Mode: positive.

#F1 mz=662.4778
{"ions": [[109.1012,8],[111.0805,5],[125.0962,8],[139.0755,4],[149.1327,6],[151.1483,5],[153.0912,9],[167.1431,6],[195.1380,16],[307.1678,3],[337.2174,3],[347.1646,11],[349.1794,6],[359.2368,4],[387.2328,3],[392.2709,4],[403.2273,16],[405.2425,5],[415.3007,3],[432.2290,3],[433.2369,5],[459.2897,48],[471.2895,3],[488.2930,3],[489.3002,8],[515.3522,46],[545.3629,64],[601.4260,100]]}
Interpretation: Ion formula probably C42H64NO5+. It comes off at 875 s.
Fragment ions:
- m/z 109.1012 C8H13+
- m/z 111.0805 C7H11O+
- m/z 125.0962 C8H13O+
- m/z 149.1327 C11H17+
- m/z 151.1483 C11H19+
- m/z 153.0912 C9H13O2+
- m/z 167.1431 C11H19O+
- m/z 195.1380 C12H19O2+
- m/z 347.1646 C23H23O3+
- m/z 349.1794 C23H25O3+
- m/z 403.2273 C27H31O3+
- m/z 405.2425 C27H33O3+
- m/z 433.2369 C28H33O4+
- m/z 459.2897 C31H39O3+
- m/z 489.3002 C32H41O4+ loss of C10H23NO
- m/z 515.3522 C35H47O3+ loss of C7H17NO2
- m/z 545.3629 C36H49O4+ loss of C6H15NO
- m/z 601.4260 C40H57O4+ loss of C2H7NO

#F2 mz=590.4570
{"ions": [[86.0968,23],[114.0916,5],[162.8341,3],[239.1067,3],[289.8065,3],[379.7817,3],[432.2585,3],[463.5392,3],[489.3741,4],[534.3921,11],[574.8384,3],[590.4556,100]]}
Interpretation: Losses from the precursor: C4H8 to 534.3921. Low-mass fragments fit 86.0968 C5H12N+. Commonly read as 86.0968 (leucine or isoleucine immonium), though other structures fit. Ranked ion formulas (unconfirmed): C39H60NO3+ (score 0.32, explains 58%). It comes off at 895 s.

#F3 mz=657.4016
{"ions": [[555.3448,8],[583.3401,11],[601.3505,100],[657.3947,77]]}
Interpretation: Ranked ion formulas (unconfirmed): C38H57O9+ (score 0.14, explains 72%). It comes off at 878 s.

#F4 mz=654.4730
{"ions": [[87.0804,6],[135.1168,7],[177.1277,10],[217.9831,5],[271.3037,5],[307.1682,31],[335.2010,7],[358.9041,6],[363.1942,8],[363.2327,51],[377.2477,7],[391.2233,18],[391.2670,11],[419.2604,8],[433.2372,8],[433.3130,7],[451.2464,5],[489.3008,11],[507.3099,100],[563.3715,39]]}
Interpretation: Ion formula probably C40H64NO6+. Another ion of the same compound would help confirm this. Some main peaks are unassigned, so the spectrum may be mixed. It comes off at 862 s.

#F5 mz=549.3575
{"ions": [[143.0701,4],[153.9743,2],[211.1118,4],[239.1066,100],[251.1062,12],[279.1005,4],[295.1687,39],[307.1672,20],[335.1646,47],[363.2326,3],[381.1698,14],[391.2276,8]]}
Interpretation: C35H49O5+; most likely C35H48O5 as [M+H]+. No structure assigned. It comes off at 880 s.
Fragment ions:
- m/z 211.1118 C15H15O+
- m/z 239.1066 C16H15O2+
- m/z 251.1062 C17H15O2+
- m/z 279.1005 C18H15O3+
- m/z 295.1687 C20H23O2+
- m/z 335.1646 C22H23O3+
- m/z 381.1698 C23H25O5+ loss of C12H24
- m/z 391.2276 C26H31O3+ loss of C9H18O2

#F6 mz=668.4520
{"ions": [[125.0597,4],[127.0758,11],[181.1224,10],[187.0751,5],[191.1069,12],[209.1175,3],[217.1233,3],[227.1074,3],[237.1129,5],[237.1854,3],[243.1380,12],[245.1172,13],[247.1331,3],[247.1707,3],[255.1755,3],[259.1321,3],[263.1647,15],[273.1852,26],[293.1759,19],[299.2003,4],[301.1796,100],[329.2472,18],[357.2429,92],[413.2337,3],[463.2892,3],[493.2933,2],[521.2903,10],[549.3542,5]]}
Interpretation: Low-mass fragments fit 127.0758 C7H11O2+. Ranked ion formulas (unconfirmed): C40H62NO7+ (score 0.20, explains 96%). It comes off at 863 s.

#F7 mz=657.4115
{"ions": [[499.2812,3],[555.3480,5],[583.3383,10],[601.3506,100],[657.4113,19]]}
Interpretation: Losses from the precursor: C4H8 to 601.3506. Ranked ion formulas (unconfirmed): C35H62O9P+ (score 0.25, explains 100%); C42H57O6+ (score 0.09, explains 100%). It comes off at 880 s.

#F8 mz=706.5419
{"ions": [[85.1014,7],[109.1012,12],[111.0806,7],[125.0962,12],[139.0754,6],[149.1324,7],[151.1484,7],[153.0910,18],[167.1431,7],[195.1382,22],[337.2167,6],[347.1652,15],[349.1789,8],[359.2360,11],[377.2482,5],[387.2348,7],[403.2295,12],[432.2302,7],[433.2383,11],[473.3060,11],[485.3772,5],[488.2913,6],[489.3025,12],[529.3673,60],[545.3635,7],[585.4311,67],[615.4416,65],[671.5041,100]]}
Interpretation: Ion formula probably C45H72NO5+. Some main peaks are unassigned, so the spectrum may be mixed. It comes off at 873 s.

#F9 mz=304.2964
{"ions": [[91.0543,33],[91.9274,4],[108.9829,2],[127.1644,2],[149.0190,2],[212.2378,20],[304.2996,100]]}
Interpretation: Low-mass fragments fit 91.0543 C7H7+. Commonly read as 91.0543 (benzyl or tropylium), though other structures fit. Ranked ion formulas (unconfirmed): C16H38N3O2+ (score 0.18, explains 61%). It comes off at 876 s.

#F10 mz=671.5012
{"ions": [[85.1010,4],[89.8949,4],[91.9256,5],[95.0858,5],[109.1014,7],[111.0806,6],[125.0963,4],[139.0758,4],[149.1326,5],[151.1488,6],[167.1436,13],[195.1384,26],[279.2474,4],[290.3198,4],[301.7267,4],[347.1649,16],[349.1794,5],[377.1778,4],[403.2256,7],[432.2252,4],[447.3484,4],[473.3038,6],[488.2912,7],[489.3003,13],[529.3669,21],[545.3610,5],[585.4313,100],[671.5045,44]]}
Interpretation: Ranked ion formulas (unconfirmed): C38H72O7P+ (score 0.68, explains 93%). If right, neutral C38H71O7P, [M+H]+. If C38H72O7P+: fragment formulas: 585.4313 C33H62O6P+, 545.3610 C29H54O7P+, 529.3669 C29H54O6P+, 489.3003 C25H46O7P+, 473.3038 C25H46O6P+, 447.3484 C28H47O4+, 403.2256 C20H36O6P+, 195.1384 C12H19O2+, 167.1436 C11H19O+, 151.1488 C11H19+, 149.1326 C11H17+, 139.0758 C8H11O2+, 111.0806 C7H11O+, 109.1014 C8H13+, 95.0858 C7H11+, 85.1010 C6H13+. It comes off at 879 s.

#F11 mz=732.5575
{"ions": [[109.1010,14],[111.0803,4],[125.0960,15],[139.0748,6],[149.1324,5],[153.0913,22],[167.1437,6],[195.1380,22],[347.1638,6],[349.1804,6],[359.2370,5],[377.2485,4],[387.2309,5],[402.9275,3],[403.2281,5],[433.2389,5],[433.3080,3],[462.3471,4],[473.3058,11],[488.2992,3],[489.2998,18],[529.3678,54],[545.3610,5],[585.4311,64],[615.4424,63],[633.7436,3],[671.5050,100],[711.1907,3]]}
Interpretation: Low-mass fragments fit 167.1437 C11H19O+, 109.1010 C8H13+. Ranked ion formulas (unconfirmed): C47H74NO5+ (score 0.15, explains 100%). It comes off at 880 s.

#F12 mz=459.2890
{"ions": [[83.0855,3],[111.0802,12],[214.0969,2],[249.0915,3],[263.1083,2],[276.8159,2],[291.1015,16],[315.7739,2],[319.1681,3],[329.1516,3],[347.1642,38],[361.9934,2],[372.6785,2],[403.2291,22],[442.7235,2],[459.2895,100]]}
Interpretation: Ranked ion formulas (unconfirmed): C31H39O3+ (score 0.62, explains 76%). If C31H39O3+: main product ions: 403.2291 C27H31O3+, 347.1642 C23H23O3+, 329.1516 C23H21O2+, 319.1681 C22H23O2+, 291.1015 C19H15O3+, 263.1083 C18H15O2+, 249.0915 C17H13O2+, 111.0802 C7H11O+, 83.0855 C6H11+. It comes off at 892 s.

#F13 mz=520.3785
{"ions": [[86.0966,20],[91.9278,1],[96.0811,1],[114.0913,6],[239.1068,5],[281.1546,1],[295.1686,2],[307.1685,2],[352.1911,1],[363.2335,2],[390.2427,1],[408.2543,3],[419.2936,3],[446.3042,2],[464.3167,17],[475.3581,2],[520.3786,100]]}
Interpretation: Ion formula probably C34H50NO3+. It comes off at 869 s.
Fragment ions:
- m/z 86.0966 C5H12N+
- m/z 114.0913 C6H12NO+
- m/z 239.1068 C16H15O2+
- m/z 295.1686 C20H23O2+
- m/z 307.1685 C21H23O2+
- m/z 352.1911 C22H26NO3+ loss of C12H24
- m/z 363.2335 C25H31O2+ loss of C9H19NO
- m/z 408.2543 C26H34NO3+ loss of C8H16
- m/z 419.2936 C29H39O2+ loss of C5H11NO
- m/z 446.3042 C30H40NO2+ loss of C4H10O
- m/z 464.3167 C30H42NO3+ loss of C4H8
- m/z 475.3581 C33H47O2+ loss of CH3NO
- m/z 520.3786 precursor

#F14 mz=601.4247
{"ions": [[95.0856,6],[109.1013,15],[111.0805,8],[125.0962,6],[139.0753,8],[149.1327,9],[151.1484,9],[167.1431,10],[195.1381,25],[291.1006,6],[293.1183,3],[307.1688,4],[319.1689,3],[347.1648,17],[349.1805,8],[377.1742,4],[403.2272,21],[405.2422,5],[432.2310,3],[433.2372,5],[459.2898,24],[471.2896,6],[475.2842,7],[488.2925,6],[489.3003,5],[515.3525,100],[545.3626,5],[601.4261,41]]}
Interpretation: Ion formula probably C40H57O4+. It comes off at 876 s.
Fragment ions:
- m/z 95.0856 C7H11+
- m/z 109.1013 C8H13+
- m/z 111.0805 C7H11O+
- m/z 125.0962 C8H13O+
- m/z 139.0753 C8H11O2+
- m/z 149.1327 C11H17+
- m/z 151.1484 C11H19+
- m/z 167.1431 C11H19O+
- m/z 195.1381 C12H19O2+
- m/z 291.1006 C19H15O3+
- m/z 347.1648 C23H23O3+
- m/z 349.1805 C23H25O3+
- m/z 377.1742 C24H25O4+
- m/z 403.2272 C27H31O3+ loss of C13H26O
- m/z 405.2422 C27H33O3+ loss of C13H24O
- m/z 433.2372 C28H33O4+ loss of C12H24
- m/z 459.2898 C31H39O3+ loss of C9H18O
- m/z 471.2896 C32H39O3+ loss of C8H18O
- m/z 475.2842 C31H39O4+ loss of C9H18
- m/z 489.3003 C32H41O4+ loss of C8H16
- m/z 515.3525 C35H47O3+ loss of C5H10O
- m/z 545.3626 C36H49O4+ loss of C4H8
- m/z 601.4261 precursor

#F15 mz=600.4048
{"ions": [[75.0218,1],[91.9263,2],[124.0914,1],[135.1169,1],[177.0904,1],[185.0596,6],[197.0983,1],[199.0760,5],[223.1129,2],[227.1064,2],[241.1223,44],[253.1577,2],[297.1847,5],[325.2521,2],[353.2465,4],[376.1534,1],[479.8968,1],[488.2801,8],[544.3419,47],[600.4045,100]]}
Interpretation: Losses from the precursor: C4H8 to 544.3419. Ranked ion formulas (unconfirmed): C39H54NO4+ (score 0.27, explains 86%). It comes off at 852 s.

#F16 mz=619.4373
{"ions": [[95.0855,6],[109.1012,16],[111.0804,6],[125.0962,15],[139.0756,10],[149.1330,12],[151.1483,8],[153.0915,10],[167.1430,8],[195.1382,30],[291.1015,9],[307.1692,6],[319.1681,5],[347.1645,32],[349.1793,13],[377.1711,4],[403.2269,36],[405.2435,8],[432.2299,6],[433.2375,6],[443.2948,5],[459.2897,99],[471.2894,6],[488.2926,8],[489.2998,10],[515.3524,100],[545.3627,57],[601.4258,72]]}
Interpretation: Ion formula probably C40H59O5+. It comes off at 876 s.
Fragment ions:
- m/z 95.0855 C7H11+
- m/z 109.1012 C8H13+
- m/z 111.0804 C7H11O+
- m/z 125.0962 C8H13O+
- m/z 139.0756 C8H11O2+
- m/z 149.1330 C11H17+
- m/z 151.1483 C11H19+
- m/z 153.0915 C9H13O2+
- m/z 167.1430 C11H19O+
- m/z 195.1382 C12H19O2+
- m/z 291.1015 C19H15O3+
- m/z 307.1692 C21H23O2+
- m/z 319.1681 C22H23O2+
- m/z 347.1645 C23H23O3+
- m/z 349.1793 C23H25O3+
- m/z 403.2269 C27H31O3+
- m/z 405.2435 C27H33O3+
- m/z 433.2375 C28H33O4+ loss of C12H26O
- m/z 443.2948 C31H39O2+ loss of C9H20O3
- m/z 459.2897 C31H39O3+ loss of C9H20O2
- m/z 489.2998 C32H41O4+ loss of C8H18O
- m/z 515.3524 C35H47O3+ loss of C5H12O2
- m/z 545.3627 C36H49O4+ loss of C4H10O
- m/z 601.4258 C40H57O4+ loss of H2O

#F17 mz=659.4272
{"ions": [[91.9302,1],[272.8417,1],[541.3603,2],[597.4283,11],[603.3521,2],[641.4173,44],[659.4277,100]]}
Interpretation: Ion formula probably C40H60NaO6+. It comes off at 862 s.
Fragment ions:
- m/z 597.4283 C39H58NaO3+ loss of CH2O3
- m/z 641.4173 C40H58NaO5+ loss of H2O
- m/z 659.4277 precursor

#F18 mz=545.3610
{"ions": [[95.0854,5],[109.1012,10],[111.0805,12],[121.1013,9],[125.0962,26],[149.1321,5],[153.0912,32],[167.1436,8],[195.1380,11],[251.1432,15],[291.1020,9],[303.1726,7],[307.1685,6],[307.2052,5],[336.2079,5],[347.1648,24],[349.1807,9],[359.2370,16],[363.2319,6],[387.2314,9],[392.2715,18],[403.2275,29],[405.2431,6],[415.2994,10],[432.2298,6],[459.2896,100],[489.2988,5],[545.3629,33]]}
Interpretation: Low-mass fragments fit 167.1436 C11H19O+, 149.1321 C11H17+, 121.1013 C9H13+, 109.1012 C8H13+, 95.0854 C7H11+. Ranked ion formulas (unconfirmed): C36H49O4+ (score 0.39, explains 100%); C28H53N2O6S+ (score 0.29, explains 100%). It comes off at 876 s.

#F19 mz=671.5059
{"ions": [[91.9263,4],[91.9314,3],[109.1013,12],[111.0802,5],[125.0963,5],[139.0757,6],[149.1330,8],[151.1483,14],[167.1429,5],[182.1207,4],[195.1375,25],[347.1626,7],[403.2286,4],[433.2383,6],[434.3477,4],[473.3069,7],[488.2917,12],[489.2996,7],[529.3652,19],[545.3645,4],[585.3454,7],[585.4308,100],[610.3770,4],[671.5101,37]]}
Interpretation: Low-mass fragments fit 151.1483 C11H19+, 149.1330 C11H17+, 109.1013 C8H13+. Ranked ion formulas (unconfirmed): C45H67O4+ (score 0.12, explains 86%). It comes off at 850 s.
